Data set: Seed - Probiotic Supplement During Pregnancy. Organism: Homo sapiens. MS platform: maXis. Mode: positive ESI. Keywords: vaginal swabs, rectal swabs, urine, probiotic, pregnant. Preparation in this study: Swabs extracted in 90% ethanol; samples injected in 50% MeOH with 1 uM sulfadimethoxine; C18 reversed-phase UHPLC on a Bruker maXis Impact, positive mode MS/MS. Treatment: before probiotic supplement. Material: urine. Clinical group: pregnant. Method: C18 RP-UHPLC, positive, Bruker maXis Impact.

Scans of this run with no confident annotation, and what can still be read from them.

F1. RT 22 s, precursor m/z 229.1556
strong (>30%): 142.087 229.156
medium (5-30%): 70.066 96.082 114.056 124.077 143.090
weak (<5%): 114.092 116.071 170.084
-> [M]+ of C11H21N2O3; best candidate, uncertain: Tmap, CC(C(=O)N1CCCC1C(=O)[O-])[N+](C)(C)C. (p = 0.69).
Peak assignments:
  70.066: C4H8N+ (loss of C7H13NO3)
  96.082: C6H10N+ (loss of C5H11NO3)
  114.056: C5H8NO2+ (loss of C6H13NO)
  114.092: C6H12NO+ (loss of C5H9NO2)
  124.077: C7H10NO+ (loss of C4H11NO2)
  142.087: C7H12NO2+ (loss of C4H9NO)
  229.156: C11H21N2O3+ precursor
Chance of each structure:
  Tmap, CC(C(=O)N1CCCC1C(=O)[O-])[N+](C)(C)C as [M]+ 0.69
  C[N+](C)(C)CCC(=O)N1CCCC1C(=O)O as [M]+ (in silico) 0.03
  not listed 0.28

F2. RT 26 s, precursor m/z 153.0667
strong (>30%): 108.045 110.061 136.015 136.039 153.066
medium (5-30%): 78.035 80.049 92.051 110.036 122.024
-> Likely N1-Methyl-2-pyridone-5-carboxamide, Cn1cc(C(N)=O)ccc1=O (C7H8N2O2, [M+H]+). (p = 0.87).
Peak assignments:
  78.035: C5H4N+ (loss of C2H5NO2)
  92.051: C6H6N+ (loss of CH3NO2)
  108.045: C6H6NO+ (loss of CH3NO)
  110.036: C6H6O2+•
  110.061: C6H8NO+ (loss of HNCO)
  122.024: C6H4NO2+ (loss of CH5N)
  136.039: C7H6NO2+ (loss of NH3)
  153.066: C7H9N2O2+ precursor
Chance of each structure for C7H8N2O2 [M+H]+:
  N1-Methyl-2-pyridone-5-carboxamide, Cn1cc(C(N)=O)ccc1=O 0.87
  not listed 0.13

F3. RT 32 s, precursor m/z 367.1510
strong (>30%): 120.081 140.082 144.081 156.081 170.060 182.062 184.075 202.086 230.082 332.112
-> Low-mass fragments fit 156.081 C11H10N+, 144.081 C10H10N+, 140.082 C6H10N3O+, 120.081 C8H10N+. Commonly read as 120.081 (phenylalanine immonium), though other structures fit. No confident formula. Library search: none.

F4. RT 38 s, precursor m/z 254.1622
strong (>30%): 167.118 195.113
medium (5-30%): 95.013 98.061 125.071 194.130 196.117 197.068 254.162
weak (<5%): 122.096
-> [M+H]+ of C11H19N5O2; a weak lead is Verpacamide A, NC(N)=NCCCC1NC(=O)C2CCCN2C1=O or something close to it. (p = 0.65).
Peak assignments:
  95.013: C5H3O2+ (loss of C6H17N5)
  98.061: C5H8NO+ (loss of C6H12N4O)
  125.071: C6H9N2O+ (loss of C5H11N3O)
  167.118: C9H15N2O+ (loss of C2H5N3O)
  194.130: C10H16N3O+ (loss of CH4N2O)
  195.113: C10H15N2O2+ (loss of CH5N3)
  254.162: C11H20N5O2+ precursor
Chance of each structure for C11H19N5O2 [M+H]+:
  Verpacamide A, NC(N)=NCCCC1NC(=O)C2CCCN2C1=O 0.65
  not listed 0.35

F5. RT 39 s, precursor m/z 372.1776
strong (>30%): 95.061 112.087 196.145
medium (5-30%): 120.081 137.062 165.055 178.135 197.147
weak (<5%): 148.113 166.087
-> Mass differences fit C6H8O6 to 196.145. Low-mass fragments fit 120.081 C8H10N+, 112.087 C5H10N3+, 95.061 C5H7N2+. Tentative formulas, best first: C16H26N3O7+ (score 0.23, explains 79%). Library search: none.

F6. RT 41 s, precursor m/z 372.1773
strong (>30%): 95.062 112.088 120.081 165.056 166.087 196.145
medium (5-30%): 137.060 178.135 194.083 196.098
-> Mass differences fit C6H8O6 to 196.145. Low-mass fragments fit 120.081 C8H10N+, 95.062 C5H7N2+. Commonly read as 120.081 (phenylalanine immonium), though other structures fit. Tentative formulas, best first: C16H26N3O7+ (score 0.29, explains 91%). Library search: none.

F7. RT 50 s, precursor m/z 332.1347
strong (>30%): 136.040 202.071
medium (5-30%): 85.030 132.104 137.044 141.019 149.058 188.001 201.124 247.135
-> Ion formula C14H22NO8+; adduct and structure open. Likely class: Organooxygen compounds. A better scan would help confirm this. (p = 0.97).
Peak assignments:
  141.019: C6H5O4+ (loss of C8H17NO4)
  202.071: C8H12NO5+ (loss of C6H10O3)

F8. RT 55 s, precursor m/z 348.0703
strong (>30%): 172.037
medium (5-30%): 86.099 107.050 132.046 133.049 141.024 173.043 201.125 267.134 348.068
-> C14H15NNaO8+; most likely C14H15NO8 as [M+Na]+. No structure assigned. Likely class: Organooxygen compounds. A better scan would help confirm this. (p = 0.72).
Peak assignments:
  107.050: C7H7O+
  132.046: C8H6NO+
  133.049: C5H9O4+
  172.037: C8H7NNaO2+ (loss of C6H8O6)
  348.068: C14H15NNaO8+ precursor

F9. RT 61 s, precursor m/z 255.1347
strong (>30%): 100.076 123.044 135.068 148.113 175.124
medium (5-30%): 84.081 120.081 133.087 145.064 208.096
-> Ion formula probably C12H19N2O4+. (p = 0.52).
Peak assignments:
  84.081: C5H10N+ (loss of C7H9NO4)
  100.076: C5H10NO+ (loss of C7H9NO3)
  120.081: C8H10N+ (loss of C4H9NO4)
  123.044: C7H7O2+ (loss of C5H12N2O2)
  133.087: C6H13O3+ (loss of C6H6N2O)
  135.068: C8H9NO+•
  148.113: C10H14N+ (loss of C2H5NO4)
  175.124: C11H15N2+ (loss of CH4O4)
Chance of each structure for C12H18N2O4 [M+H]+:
  pyrraline, NC(CCCCn1c(C=O)ccc1CO)C(=O)O 0.23
  not listed 0.77

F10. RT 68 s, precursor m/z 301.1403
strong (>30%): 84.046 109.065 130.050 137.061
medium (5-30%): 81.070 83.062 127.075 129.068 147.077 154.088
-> C13H21N2O6+; most likely C13H20N2O6 as [M+H]+. No structure assigned. (p = 0.89).
Peak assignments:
  81.070: C6H9+
  83.062: C4H7N2+
  84.046: C4H6NO+
  109.065: C7H9O+ (loss of C6H12N2O5)
  127.075: C7H11O2+ (loss of C6H10N2O4)
  129.068: C5H9N2O2+ (loss of C8H12O4)
  130.050: C5H8NO3+ (loss of C8H13NO3)
  137.061: C8H9O2+ (loss of C5H12N2O4)
  147.077: C5H11N2O3+ (loss of C8H10O3)
  154.088: C8H12NO2+ (loss of C5H9NO4)

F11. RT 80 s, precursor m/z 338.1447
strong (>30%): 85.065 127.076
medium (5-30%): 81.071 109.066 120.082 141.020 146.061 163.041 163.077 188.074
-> Ion formula probably C13H24NO9+. A better scan would help confirm this. (p = 0.70).
Peak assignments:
  81.071: C6H9+
  85.065: C5H9O+
  109.066: C7H9O+
  127.076: C7H11O2+
  141.020: C6H5O4+ (loss of C7H19NO5)
  163.077: C10H11O2+ (loss of C3H13NO7)

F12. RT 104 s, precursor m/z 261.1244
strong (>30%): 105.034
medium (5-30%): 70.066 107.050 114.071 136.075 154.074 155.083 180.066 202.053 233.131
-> Likely cyclo(tyrosyl-prolyl), O=C1NC(Cc2ccc(O)cc2)C(=O)N2CCCC12 or a close isomer (C14H16N2O3, [M+H]+). (p = 0.73).
Peak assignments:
  70.066: C4H8N+ (loss of C10H9NO3)
  105.034: C7H5O+ (loss of C7H12N2O2)
  107.050: C7H7O+ (loss of C7H10N2O2)
  136.075: C8H10NO+ (loss of C6H7NO2)
  154.074: C7H10N2O2+•
  155.083: C7H11N2O2+ (loss of C7H6O)
  180.066: C9H10NO3+ (loss of C5H7N)
  233.131: C13H17N2O2+ (loss of CO)
Chance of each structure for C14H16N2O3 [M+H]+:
  cyclo(tyrosyl-prolyl), O=C1NC(Cc2ccc(O)cc2)C(=O)N2CCCC12 0.73
  not listed 0.27

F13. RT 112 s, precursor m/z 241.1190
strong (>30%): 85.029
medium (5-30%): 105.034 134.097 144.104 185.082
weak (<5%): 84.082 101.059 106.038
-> Ion formula probably C11H17N2O4+. A better scan would help confirm this. (p = 0.75).
Peak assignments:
  85.029: C4H5O2+ (loss of C7H12N2O2)
  105.034: C7H5O+ (loss of C4H12N2O3)
  134.097: C9H12N+ (loss of C2H5NO4)
  144.104: C7H14NO2+ (loss of C4H3NO2)
  185.082: C9H13O4+ (loss of C2H4N2)

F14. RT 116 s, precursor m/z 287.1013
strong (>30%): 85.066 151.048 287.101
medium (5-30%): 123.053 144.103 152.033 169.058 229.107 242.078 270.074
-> Likely Phenylacetylglutamine, NC(=O)CCC(NC(=O)Cc1ccccc1)C(=O)O (C13H16N2O4, [M+Na]+). Likely class: Carboxylic acids and derivatives. (p = 0.84).
Peak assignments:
  85.066: C5H9O+
  123.053: C4H8N2NaO+ (loss of C9H8O3)
  144.103: C7H14NO2+ (loss of C6H2NNaO2)
  151.048: C5H8N2NaO2+ (loss of C8H8O2)
  152.033: C5H7NNaO3+ (loss of C8H9NO)
  270.074: C13H13NNaO4+ (loss of NH3)
  287.101: C13H16N2NaO4+ precursor
Chance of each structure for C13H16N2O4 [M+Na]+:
  Phenylacetylglutamine, NC(=O)CCC(NC(=O)Cc1ccccc1)C(=O)O 0.84
  not listed 0.16

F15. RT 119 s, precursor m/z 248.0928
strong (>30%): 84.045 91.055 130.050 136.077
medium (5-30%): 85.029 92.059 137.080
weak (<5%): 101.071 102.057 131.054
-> [M+H-H2O]+ of C13H15NO5; a weak lead is N-Phenylacetylglutamic acid, O=C(O)CCC(NC(=O)Cc1ccccc1)C(=O)O or something close to it. (p = 0.62).
Peak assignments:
  84.045: C4H6NO+ (loss of C9H8O3)
  85.029: C4H5O2+ (loss of C9H9NO2)
  91.055: C7H7+ (loss of C6H7NO4)
  130.050: C5H8NO3+ (loss of C8H6O)
  136.077: C8H10NO+ (loss of C5H4O3)
Chance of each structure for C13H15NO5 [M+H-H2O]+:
  N-Phenylacetylglutamic acid, O=C(O)CCC(NC(=O)Cc1ccccc1)C(=O)O 0.44
  not listed 0.56
